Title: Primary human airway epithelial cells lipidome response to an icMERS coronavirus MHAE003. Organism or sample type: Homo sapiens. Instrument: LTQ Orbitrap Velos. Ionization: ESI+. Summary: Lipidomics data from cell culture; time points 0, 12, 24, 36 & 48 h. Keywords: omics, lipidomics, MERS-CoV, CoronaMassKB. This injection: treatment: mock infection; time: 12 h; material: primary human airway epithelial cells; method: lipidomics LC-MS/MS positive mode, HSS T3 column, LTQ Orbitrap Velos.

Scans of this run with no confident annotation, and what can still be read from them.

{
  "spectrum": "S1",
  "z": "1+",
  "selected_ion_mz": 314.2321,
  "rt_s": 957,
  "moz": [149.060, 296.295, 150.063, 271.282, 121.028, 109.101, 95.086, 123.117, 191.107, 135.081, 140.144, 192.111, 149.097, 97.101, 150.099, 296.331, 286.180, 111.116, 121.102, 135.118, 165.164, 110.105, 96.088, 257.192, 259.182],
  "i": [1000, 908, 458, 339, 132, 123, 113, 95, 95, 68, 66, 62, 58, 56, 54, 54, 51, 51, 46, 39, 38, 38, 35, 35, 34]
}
By mass alone: 140.144 C9H18N+, 123.117 C9H15+, 111.116 C8H15+, 109.101 C8H13+, 97.101 C7H13+, 95.086 C7H11+.

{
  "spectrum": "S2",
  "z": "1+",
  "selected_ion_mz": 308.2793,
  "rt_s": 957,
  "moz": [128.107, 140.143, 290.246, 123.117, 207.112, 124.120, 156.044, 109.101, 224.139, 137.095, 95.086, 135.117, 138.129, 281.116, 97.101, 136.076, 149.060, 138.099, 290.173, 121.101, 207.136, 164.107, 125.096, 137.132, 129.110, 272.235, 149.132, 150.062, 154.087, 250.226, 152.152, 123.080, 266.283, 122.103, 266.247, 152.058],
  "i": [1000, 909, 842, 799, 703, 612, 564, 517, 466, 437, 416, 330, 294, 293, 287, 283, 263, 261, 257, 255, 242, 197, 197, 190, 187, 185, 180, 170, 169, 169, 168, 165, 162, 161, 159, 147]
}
By mass alone: 97.101 C7H13+, 95.086 C7H11+.

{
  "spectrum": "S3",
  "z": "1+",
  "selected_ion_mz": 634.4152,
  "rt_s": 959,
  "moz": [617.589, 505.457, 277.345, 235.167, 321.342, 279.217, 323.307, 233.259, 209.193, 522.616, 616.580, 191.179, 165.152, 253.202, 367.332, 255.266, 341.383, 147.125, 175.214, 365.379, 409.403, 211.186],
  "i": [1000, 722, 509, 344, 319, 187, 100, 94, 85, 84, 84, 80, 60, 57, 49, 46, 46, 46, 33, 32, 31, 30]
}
Composition C32H60NO11+; not identified further. This scan alone may not settle the call. Some main peaks are unassigned, so the spectrum may be mixed.

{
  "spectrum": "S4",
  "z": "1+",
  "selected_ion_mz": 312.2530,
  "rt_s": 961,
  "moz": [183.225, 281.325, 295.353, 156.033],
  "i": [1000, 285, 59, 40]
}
Tentative composition C18H34NO3+. This scan alone may not settle the call. Some main peaks are unassigned, so the spectrum may be mixed.

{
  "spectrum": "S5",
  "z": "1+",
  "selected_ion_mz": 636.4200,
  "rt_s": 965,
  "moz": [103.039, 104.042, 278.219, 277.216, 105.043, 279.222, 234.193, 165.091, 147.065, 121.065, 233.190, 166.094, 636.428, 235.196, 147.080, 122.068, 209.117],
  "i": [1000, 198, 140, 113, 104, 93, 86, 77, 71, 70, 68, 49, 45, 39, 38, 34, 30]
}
Tentative composition C32H60NO11+. What was isolated is the M+2 isotope of that ion.

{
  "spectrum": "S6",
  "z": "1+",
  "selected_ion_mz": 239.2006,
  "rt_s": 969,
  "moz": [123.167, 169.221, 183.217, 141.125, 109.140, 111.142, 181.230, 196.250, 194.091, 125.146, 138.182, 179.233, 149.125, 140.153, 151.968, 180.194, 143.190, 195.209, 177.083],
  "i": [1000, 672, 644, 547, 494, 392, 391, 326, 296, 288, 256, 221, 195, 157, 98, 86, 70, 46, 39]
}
Tentative composition C15H27O2+. This scan alone may not settle the call. Some main peaks are unassigned, so the spectrum may be mixed.

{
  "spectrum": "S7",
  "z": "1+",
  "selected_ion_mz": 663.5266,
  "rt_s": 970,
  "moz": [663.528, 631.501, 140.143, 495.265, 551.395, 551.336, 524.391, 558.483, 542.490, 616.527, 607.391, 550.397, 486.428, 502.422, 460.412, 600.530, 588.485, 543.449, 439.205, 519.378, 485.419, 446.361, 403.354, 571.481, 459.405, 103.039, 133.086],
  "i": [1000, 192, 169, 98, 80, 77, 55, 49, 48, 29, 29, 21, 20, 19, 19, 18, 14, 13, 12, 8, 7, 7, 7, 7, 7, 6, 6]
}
Losses from the precursor: CH4O to 631.501. By mass alone: 140.143 C9H18N+.

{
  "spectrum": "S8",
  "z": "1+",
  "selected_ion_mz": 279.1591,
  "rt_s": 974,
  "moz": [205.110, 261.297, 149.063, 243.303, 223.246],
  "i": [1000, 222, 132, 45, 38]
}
Tentative composition C16H23O4+. This scan alone may not settle the call. Some main peaks are unassigned, so the spectrum may be mixed.

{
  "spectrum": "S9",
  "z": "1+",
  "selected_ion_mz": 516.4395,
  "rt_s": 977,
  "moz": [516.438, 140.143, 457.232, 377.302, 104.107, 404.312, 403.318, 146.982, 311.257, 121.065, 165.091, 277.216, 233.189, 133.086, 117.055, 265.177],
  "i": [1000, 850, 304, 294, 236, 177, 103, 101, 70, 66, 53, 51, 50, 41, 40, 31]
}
By mass alone: 140.143 C9H18N+, 104.107 C5H14NO+.

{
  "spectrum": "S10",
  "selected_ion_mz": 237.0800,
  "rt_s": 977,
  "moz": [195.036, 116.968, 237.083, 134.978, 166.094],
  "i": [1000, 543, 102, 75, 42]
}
Tentative composition C10H13N4OS+. This scan alone may not settle the call. Some main peaks are unassigned, so the spectrum may be mixed.

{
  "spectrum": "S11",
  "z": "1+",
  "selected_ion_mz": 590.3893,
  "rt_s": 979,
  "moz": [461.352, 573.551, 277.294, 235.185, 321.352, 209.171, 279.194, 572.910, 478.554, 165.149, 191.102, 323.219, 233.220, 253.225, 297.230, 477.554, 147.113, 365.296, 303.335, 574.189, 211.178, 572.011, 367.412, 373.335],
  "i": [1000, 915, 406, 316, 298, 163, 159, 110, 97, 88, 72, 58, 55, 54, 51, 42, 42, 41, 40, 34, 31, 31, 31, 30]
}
Composition C30H56NO10+; not identified further. This scan alone may not settle the call. Some main peaks are unassigned, so the spectrum may be mixed.

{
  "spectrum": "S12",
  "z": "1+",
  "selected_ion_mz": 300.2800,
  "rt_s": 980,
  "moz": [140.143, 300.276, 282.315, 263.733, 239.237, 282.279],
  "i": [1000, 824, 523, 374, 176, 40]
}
Tentative composition C18H36NO2+. What was isolated is the M+2 isotope of that ion.

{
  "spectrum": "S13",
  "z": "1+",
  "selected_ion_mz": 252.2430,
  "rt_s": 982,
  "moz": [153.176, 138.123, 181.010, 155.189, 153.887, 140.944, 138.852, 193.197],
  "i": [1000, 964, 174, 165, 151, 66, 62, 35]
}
Tentative composition C15H30N3+. This scan alone may not settle the call. Some main peaks are unassigned, so the spectrum may be mixed.

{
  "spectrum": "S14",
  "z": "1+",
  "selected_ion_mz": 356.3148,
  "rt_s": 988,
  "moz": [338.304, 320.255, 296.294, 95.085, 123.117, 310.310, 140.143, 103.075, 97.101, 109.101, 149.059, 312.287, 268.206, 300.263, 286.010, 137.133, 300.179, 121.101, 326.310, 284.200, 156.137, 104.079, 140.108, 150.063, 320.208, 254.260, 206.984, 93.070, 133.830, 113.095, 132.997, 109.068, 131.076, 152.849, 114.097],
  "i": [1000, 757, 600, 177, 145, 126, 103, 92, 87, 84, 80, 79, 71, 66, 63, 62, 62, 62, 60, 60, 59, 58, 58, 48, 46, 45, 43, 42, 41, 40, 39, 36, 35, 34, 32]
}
Likely formula C21H41NO3 ([M+H]+, ion C21H42NO3+).
Assigned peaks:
338.304: C21H40NO2+ (loss of H2O)
310.310: C20H40NO+ (loss of CH2O2)
296.294: C19H38NO+ (loss of C2H4O2)
156.137: C9H18NO+
140.143: C9H18N+
137.133: C10H17+
123.117: C9H15+
121.101: C9H13+
109.101: C8H13+
103.075: C5H11O2+
97.101: C7H13+
95.085: C7H11+
93.070: C7H9+

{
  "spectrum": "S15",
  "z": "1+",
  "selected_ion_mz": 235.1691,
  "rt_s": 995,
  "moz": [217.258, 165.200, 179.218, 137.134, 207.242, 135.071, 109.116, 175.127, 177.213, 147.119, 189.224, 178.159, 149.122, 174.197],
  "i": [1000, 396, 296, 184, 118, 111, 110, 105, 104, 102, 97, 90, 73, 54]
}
Composition C15H23O2+; not identified further. This scan alone may not settle the call. Some main peaks are unassigned, so the spectrum may be mixed.

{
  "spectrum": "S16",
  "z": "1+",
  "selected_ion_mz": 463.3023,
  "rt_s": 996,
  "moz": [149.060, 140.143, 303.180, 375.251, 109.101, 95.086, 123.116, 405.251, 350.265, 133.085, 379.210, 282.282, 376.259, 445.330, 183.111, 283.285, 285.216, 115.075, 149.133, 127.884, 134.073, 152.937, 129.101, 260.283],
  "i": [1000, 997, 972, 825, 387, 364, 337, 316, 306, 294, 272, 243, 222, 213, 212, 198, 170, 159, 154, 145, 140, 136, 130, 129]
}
By mass alone: 149.133 C11H17+, 140.143 C9H18N+, 123.116 C9H15+, 109.101 C8H13+, 95.086 C7H11+.
